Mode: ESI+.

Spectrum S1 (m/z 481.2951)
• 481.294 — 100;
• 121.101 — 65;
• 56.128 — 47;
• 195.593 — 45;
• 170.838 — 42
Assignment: Composition C30H41O5+; not identified further. This ion alone may not settle the call.

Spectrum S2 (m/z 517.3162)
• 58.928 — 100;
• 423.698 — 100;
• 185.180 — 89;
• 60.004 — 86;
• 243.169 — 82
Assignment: Composition C30H45O7+; not identified further. This ion alone may not settle the call. Some main peaks are unassigned, so the spectrum may be mixed.

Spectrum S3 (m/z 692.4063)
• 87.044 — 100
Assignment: Tentative composition C30H62NO16+. Class: Carboxylic acids and derivatives. (p = 0.81).
Assigned peaks: 87.044 C4H7O2+

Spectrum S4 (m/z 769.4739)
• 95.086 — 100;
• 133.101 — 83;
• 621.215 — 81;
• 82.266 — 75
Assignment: Tentative composition C41H69O13+. This ion alone may not settle the call. (p = 0.63).
Assigned peaks: 95.086 C7H11+; 133.101 C10H13+

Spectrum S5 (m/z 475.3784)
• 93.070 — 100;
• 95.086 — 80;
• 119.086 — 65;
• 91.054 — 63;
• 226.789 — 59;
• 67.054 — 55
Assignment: Tentative composition C30H51O4+. (p = 0.86).
Possible structures for C30H50O4 [M+H]+ (probability): 0.11 Soyasapogenol A, CC1(C)CC2C3=CCC4C5(C)CCC(O)C(C)(CO)C5CCC4(C)C3(C)CCC2(C)C(O)C1O; 0.89 something else
Assigned peaks: 67.054 C5H7+; 91.054 C7H7+; 93.070 C7H9+; 95.086 C7H11+; 119.086 C9H11+

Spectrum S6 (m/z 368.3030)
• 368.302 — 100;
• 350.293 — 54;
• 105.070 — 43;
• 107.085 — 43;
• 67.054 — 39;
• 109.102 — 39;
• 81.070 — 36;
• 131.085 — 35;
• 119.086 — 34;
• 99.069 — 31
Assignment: Composition C26H39O+; not identified further. The selected precursor is its M+1 isotope peak. (p = 0.98).

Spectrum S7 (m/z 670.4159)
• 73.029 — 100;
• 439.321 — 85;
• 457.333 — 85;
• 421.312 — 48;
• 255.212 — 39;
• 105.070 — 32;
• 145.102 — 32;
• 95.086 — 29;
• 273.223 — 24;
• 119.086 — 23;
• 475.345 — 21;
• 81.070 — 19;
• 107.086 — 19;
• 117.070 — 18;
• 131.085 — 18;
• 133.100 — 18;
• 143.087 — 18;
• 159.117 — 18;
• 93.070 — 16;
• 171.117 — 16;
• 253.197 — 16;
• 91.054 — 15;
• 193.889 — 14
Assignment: Tentative composition C35H60NO11+. (p = 0.65).
Assigned peaks: 73.029 C3H5O2+; 81.070 C6H9+; 91.054 C7H7+; 93.070 C7H9+; 95.086 C7H11+; 105.070 C8H9+; 107.086 C8H11+; 117.070 C9H9+; 119.086 C9H11+; 131.085 C10H11+; 143.087 C11H11+; 145.102 C11H13+; 159.117 C12H15+; 171.117 C13H15+; 255.212 C19H27+; 457.333 C32H43NO+•; 475.345 C32H45NO2+•

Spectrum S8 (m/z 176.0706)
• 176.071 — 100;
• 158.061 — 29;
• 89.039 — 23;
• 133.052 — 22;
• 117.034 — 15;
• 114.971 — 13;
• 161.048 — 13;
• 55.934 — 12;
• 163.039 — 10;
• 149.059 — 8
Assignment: Ion C10H10NO2+, likely [M+H]+ of C10H9NO2; structure open. (p = 0.85).
Assigned peaks: 89.039 C7H5+ loss of C3H5NO2; 117.034 C8H5O+ loss of C2H5NO; 133.052 C8H7NO+•; 158.061 C10H8NO+ loss of H2O; 161.048 C9H7NO2+•; 176.071 precursor

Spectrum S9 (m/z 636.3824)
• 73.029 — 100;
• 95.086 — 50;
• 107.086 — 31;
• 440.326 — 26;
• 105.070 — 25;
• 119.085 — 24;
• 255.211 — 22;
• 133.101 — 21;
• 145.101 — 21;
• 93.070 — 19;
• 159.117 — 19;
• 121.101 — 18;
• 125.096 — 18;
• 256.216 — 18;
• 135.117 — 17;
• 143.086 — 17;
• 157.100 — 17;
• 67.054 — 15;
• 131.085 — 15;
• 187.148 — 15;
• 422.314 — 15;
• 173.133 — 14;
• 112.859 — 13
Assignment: Small ions: 159.117 C12H15+, 145.101 C11H13+, 143.086 C11H11+, 135.117 C10H15+, 133.101 C10H13+, 131.085 C10H11+, 125.096 C8H13O+, 121.101 C9H13+, 107.086 C8H11+, 105.070 C8H9+, 95.086 C7H11+, 93.070 C7H9+, 73.029 C3H5O2+, 67.054 C5H7+. Formula: undetermined. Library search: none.

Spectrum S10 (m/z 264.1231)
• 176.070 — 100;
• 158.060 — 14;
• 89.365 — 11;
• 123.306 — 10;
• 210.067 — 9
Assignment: Ion C14H18NO4+, likely [M+H]+ of C14H17NO4; structure open. (p = 0.88).
Assigned peaks: 158.060 C10H8NO+; 176.070 C10H10NO2+ loss of C4H8O2

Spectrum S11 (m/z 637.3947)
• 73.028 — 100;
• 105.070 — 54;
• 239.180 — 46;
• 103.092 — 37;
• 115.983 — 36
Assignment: Tentative composition C35H57O10+. Class: Steroids and steroid derivatives. (p = 0.68).
Possible structures for C35H56O10 [M+H]+ (probability): 0.35 Cimiside A, CC1CC2OC3(OC2C(C)(C)O)C(O)C2(C)C4CCC5C(C)(C)C(OC6OCC(O)C(O)C6O)CCC56CC46CC(O)C2(C)C13; 0.05 CC12CCC(C(C)(C)O)(OCC34CCC56CC57CCC(OC5OCC(O)C(O)C5O)C(C)(C)C7CCC6C3(C)C(O)C(O)C14)O2; 0.03 CC(C)(O)C1OC23OC1CC(CO)C2C1(C)CCC24CC25CCC(OC2OCC(O)C(O)C2O)C(C)(C)C5CCC4C1(C)C3O; 0.57 something else
Assigned peaks: 73.028 C3H5O2+; 105.070 C8H9+; 239.180 C18H23+

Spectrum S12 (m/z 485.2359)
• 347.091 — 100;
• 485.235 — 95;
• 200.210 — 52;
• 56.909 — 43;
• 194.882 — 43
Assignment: Composition C22H38NaO10+; not identified further. This ion alone may not settle the call. Some main peaks are unassigned, so the spectrum may be mixed.

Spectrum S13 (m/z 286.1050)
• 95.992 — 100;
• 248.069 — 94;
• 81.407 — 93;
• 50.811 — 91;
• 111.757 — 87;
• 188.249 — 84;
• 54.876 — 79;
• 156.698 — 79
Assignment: Composition C14H17NNaO4+; not identified further. This ion alone may not settle the call. Some main peaks are unassigned, so the spectrum may be mixed.

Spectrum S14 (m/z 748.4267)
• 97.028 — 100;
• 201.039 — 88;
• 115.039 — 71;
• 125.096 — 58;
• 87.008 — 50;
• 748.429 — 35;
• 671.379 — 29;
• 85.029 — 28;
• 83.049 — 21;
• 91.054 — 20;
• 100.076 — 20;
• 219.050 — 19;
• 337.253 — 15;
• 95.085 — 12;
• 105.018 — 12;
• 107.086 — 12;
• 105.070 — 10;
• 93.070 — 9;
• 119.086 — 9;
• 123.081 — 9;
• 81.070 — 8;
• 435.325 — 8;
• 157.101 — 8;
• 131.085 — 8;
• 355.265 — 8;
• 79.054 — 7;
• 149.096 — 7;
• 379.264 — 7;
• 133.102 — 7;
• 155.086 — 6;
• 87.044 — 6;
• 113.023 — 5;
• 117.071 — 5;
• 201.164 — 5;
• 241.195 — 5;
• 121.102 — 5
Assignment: Tentative composition C40H62NO12+. (p = 0.55).
Assigned peaks: 79.054 C6H7+; 81.070 C6H9+; 83.049 C5H7O+; 85.029 C4H5O2+; 87.008 C3H3O3+; 87.044 C4H7O2+; 91.054 C7H7+; 93.070 C7H9+; 95.085 C7H11+; 97.028 C5H5O2+; 100.076 C5H10NO+; 105.018 C3H5O4+; 105.070 C8H9+; 107.086 C8H11+; 113.023 C5H5O3+; 115.039 C5H7O3+; 117.071 C9H9+; 119.086 C9H11+; 121.102 C9H13+; 123.081 C8H11O+; 125.096 C8H13O+; 131.085 C10H11+; 133.102 C10H13+; 149.096 C10H13O+; 155.086 C12H11+; 157.101 C12H13+; 201.039 C8H9O6+; 201.164 C15H21+; 219.050 C8H11O7+; 241.195 C18H25+; 337.253 C24H33O+; 435.325 C30H43O2+; 671.379 C38H55O10+ loss of C2H7NO2; 748.429 precursor

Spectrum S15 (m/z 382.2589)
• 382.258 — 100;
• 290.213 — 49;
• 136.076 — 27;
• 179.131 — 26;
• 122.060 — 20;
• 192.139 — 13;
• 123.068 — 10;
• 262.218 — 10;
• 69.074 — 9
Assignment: Tentative composition C21H36NO5+. (p = 0.65).
Assigned peaks: 122.060 C7H8NO+; 123.068 C7H9NO+•; 136.076 C8H10NO+; 179.131 C11H17NO+•; 192.139 C12H18NO+; 382.258 precursor
